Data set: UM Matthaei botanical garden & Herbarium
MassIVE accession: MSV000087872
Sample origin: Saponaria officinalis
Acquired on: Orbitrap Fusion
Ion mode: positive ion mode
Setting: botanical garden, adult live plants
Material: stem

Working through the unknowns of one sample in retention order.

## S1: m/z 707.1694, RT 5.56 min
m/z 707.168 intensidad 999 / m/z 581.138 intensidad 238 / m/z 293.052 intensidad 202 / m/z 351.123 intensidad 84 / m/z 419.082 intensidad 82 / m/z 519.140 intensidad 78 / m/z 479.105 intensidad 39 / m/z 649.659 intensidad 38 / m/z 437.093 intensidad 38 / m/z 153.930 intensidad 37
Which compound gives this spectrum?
Ranked ion formulas (unconfirmed): C32H32N2NaO15+ (score 0.12, explains 75%).

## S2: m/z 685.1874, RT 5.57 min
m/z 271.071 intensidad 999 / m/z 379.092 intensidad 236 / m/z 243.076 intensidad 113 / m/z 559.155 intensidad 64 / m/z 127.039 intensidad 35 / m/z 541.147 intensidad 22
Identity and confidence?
Ranked ion formulas (unconfirmed): C32H33N2O15+ (score 0.56, explains 95%). Assuming C32H33N2O15+: fragment formulas: 559.155 C26H27N2O12+, 379.092 C20H15N2O6+, 271.071 C14H11N2O4+, 243.076 C13H11N2O3+.

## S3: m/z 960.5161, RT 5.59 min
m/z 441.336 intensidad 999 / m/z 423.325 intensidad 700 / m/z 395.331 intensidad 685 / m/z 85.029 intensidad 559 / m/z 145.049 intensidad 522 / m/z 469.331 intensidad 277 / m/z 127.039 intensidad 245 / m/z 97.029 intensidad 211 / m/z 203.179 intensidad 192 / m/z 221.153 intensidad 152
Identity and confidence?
[M+NH4]+ of C47H74O19; a weak lead is CC1(C)CCC2(C(=O)OC3OC(COC4OC(CO)C(O)C(O)C4O)C(O)C(O)C3O)CCC3(C)C(=CCC4C5(C)CCC(OC6OCC(O)C(O)C6O)C(C)(C(=O)O)C5CCC43C)C2C1 or something close to it. Class: Prenol lipids.
Peak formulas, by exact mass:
  85.029 = C4H5O2+
  97.029 = C5H5O2+
  145.049 = C6H9O4+
  203.179 = C15H23+
  221.153 = C14H21O2+
  395.331 = C28H43O+
  423.325 = C29H43O2+
  441.336 = C29H45O3+
  469.331 = C30H45O4+

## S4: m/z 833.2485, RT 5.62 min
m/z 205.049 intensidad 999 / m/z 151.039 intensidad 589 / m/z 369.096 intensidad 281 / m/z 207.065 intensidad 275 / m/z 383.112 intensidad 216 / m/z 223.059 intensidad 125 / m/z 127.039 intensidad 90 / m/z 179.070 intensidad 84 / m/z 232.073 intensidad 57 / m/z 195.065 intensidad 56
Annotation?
Ion C39H45O20+, likely [M+H]+ of C39H44O20; structure open. A better scan would help confirm this.
Peak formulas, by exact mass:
  151.039 = C8H7O3+
  179.070 = C10H11O3+
  195.065 = C10H11O4+
  205.049 = C11H9O4+
  207.065 = C11H11O4+
  223.059 = C11H11O5+
  369.096 = C20H17O7+
  383.112 = C21H19O7+

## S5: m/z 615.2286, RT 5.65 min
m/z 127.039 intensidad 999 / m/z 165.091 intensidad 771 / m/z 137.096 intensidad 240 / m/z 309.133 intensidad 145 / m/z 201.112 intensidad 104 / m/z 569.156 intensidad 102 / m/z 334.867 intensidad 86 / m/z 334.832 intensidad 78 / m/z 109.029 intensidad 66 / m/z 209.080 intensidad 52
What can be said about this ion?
Ion formula probably C28H39O15+. This ion alone may not settle the call.
Peak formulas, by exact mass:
  109.029 = C6H5O2+
  137.096 = C9H13O+
  165.091 = C10H13O2+
  201.112 = C10H17O4+
  309.133 = C16H21O6+

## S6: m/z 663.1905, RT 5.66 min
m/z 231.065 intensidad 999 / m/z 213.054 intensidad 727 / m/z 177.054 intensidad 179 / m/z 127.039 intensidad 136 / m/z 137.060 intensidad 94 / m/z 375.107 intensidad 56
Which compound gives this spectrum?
Low-mass fragments fit 137.060 C8H9O2+. Ranked ion formulas (unconfirmed): C31H35O16+ (score 0.47, explains 78%); C29H36NaO16+ (score 0.15, explains 78%).

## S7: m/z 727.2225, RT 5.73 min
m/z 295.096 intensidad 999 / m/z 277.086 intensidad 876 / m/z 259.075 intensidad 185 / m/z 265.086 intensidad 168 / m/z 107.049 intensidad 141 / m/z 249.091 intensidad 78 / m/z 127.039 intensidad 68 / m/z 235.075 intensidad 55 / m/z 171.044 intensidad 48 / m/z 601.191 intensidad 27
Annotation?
Ranked ion formulas (unconfirmed): C36H39O16+ (score 0.87, explains 98%). The first would be C36H38O16 as [M+H]+. Assuming C36H39O16+: fragment formulas: 295.096 C18H15O4+, 277.086 C18H13O3+, 265.086 C17H13O3+, 259.075 C18H11O2+, 249.091 C17H13O2+, 235.075 C16H11O2+, 171.044 C11H7O2+, 107.049 C7H7O+.

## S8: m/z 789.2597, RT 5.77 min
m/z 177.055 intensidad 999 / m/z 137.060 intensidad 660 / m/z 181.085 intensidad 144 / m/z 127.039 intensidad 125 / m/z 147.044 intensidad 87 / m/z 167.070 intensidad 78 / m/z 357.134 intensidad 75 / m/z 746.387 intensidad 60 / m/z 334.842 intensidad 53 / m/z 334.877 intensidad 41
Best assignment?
Ion formula probably C38H45O18+.
Peak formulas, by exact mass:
  137.060 = C8H9O2+
  147.044 = C9H7O2+
  167.070 = C9H11O3+
  177.055 = C10H9O3+
  181.085 = C10H13O3+
  357.134 = C20H21O6+

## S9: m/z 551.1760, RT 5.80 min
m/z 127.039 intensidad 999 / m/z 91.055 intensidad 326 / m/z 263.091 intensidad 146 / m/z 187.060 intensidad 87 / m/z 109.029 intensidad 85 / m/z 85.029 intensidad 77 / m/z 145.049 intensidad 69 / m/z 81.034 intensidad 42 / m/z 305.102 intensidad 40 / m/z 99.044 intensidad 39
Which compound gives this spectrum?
Ion C26H31O13+, likely [M+H]+ of C26H30O13; structure open.
Chance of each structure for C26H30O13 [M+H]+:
  14% COc1cc(C=Cc2ccc(OC3OC(COC(=O)CC(C)(O)CC(=O)O)C(O)C(O)C3O)cc2)oc(=O)c1
  5% Cc1occc(=O)c1OC1OC(COC(=O)CC(C)(O)CC(=O)O)C(O)C(O)C1OC(=O)Cc1ccccc1 (in silico)
  81% none of these
Peak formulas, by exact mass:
  81.034 = C5H5O+
  85.029 = C4H5O2+
  91.055 = C7H7+
  109.029 = C6H5O2+
  145.049 = C6H9O4+
  187.060 = C8H11O5+
  263.091 = C14H15O5+
  305.102 = C16H17O6+

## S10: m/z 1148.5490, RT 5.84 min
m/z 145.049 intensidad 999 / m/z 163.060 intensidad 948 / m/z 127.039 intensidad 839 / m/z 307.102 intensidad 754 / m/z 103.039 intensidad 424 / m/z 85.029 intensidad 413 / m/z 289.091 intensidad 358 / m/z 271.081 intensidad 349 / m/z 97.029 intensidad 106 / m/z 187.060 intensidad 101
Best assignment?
Low-mass fragments fit 163.060 C6H11O5+, 145.049 C6H9O4+, 103.039 C4H7O3+, 97.029 C5H5O2+.

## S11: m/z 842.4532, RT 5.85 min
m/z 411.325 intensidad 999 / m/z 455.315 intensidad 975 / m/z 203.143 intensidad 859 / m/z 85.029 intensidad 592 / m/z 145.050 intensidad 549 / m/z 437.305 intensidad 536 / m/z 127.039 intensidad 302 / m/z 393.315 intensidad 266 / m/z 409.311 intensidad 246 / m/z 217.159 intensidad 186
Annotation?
Ion C42H68NO16+, likely [M+NH4]+ of C42H64O16; structure open.
Peak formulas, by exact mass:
  85.029 = C4H5O2+
  145.050 = C6H9O4+
  203.143 = C14H19O+
  217.159 = C15H21O+
  393.315 = C28H41O+
  409.311 = C28H41O2+
  411.325 = C28H43O2+
  437.305 = C29H41O3+
  455.315 = C29H43O4+

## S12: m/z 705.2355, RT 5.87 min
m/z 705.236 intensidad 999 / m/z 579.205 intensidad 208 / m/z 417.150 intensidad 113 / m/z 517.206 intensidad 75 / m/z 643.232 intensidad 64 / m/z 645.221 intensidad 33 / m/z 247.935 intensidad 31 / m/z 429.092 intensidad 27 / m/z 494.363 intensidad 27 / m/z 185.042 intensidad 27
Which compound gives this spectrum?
Ion formula probably C32H42NaO16+. This ion alone may not settle the call.

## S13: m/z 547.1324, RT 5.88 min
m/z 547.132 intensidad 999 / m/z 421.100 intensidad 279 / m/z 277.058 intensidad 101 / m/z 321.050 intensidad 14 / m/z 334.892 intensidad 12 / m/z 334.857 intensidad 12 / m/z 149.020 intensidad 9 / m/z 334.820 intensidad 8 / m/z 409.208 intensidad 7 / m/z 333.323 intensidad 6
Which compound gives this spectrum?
Ion formula probably C26H24N2NaO10+.
Chance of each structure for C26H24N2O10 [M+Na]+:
  42% CC(=O)c1nc(C(=O)OCC2OC(Oc3c(C)occc3=O)C(O)C(O)C2O)cc2c1[nH]c1ccccc12
  58% none of these
Peak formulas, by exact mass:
  277.058 = C14H10N2NaO3+
  321.050 = C17H9N2O5+
  421.100 = C20H18N2NaO7+
  547.132 = C26H24N2NaO10+ (precursor)

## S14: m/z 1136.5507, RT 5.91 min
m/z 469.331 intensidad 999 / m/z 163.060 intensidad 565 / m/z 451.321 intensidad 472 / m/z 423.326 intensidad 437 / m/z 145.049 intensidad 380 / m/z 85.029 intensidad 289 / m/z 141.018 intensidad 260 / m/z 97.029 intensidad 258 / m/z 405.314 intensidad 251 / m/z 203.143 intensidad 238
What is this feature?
Low-mass fragments fit 163.060 C6H11O5+, 145.049 C6H9O4+, 141.018 C6H5O4+, 97.029 C5H5O2+.

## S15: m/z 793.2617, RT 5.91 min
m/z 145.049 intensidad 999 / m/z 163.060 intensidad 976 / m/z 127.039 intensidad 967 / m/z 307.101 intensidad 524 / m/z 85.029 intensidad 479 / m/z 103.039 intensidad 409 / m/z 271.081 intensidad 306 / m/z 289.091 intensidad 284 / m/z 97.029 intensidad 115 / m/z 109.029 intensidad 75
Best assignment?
Ion formula probably C30H49O24+.
Peak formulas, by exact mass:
  85.029 = C4H5O2+
  97.029 = C5H5O2+
  103.039 = C4H7O3+
  109.029 = C6H5O2+
  145.049 = C6H9O4+
  163.060 = C6H11O5+
  271.081 = C12H15O7+
  289.091 = C12H17O8+
  307.101 = C12H19O9+
